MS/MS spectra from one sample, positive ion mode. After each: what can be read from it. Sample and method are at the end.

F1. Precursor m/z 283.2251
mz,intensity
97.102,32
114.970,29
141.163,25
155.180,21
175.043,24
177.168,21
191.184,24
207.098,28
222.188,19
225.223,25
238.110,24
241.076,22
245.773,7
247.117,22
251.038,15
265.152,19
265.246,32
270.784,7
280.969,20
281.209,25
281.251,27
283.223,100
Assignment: Fragments with one fitting formula: 155.180 C11H23+, 141.163 C10H21+. Retention 1.2 min.

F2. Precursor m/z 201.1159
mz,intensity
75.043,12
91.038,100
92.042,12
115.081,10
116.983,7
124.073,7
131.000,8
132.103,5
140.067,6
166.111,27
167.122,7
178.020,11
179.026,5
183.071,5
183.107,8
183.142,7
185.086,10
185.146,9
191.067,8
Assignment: Ion C6H18NO6+, likely [M+NH4]+ of C6H14O6; structure open. What was isolated is the M+1 isotope of that ion. Estimated probability 0.71. Retention 1.3 min.

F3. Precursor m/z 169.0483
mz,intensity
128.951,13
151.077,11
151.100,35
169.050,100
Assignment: Best ion formula, uncertain: C8H9O4+. This scan alone may not settle the call. Retention 2.0 min.

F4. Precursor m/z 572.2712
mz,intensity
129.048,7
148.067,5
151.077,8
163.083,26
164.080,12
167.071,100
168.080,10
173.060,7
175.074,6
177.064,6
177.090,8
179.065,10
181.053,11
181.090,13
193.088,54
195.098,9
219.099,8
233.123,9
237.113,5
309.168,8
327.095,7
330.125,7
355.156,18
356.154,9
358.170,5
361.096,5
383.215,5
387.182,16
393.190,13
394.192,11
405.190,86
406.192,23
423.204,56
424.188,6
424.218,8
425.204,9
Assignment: Best ion formula, uncertain: C27H42NO12+. Estimated probability 0.60. Retention 2.9 min.

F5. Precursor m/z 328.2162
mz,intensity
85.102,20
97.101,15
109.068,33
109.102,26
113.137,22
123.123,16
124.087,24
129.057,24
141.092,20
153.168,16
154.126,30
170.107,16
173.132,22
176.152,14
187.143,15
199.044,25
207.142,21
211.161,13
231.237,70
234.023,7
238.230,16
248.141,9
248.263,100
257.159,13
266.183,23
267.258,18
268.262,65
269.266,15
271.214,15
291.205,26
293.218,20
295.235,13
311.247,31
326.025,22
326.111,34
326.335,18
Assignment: Fragments with one fitting formula: 109.102 C8H13+, 97.101 C7H13+, 85.102 C6H13+. Retention 5.6 min.

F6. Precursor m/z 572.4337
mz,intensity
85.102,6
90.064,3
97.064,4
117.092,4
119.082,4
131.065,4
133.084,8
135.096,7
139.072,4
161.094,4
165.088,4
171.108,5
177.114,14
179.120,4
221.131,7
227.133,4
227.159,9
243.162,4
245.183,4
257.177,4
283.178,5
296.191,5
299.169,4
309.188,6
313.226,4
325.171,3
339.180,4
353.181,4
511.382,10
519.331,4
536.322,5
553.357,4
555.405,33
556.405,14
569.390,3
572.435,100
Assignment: Best ion formula, uncertain: C28H62NO10+. This spectrum alone may not be enough to confirm it. Estimated probability 0.58. Retention 5.8 min.

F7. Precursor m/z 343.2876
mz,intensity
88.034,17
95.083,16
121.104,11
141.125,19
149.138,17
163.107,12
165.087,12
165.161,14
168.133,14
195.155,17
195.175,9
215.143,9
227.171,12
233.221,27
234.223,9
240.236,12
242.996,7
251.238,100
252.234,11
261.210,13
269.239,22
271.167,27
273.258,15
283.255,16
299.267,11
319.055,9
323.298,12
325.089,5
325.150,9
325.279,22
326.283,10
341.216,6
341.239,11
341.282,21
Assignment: Losses from the precursor: H2O to 325.279. Retention 7.1 min.

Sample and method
Organism: Homo sapiens
Acquired on: maXis
Preparation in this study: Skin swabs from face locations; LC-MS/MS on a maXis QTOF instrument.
Sample metadata: time: day 14, 24 hours after use; material: facial skin swab; treatment: Colgate facial cleanser
Dataset: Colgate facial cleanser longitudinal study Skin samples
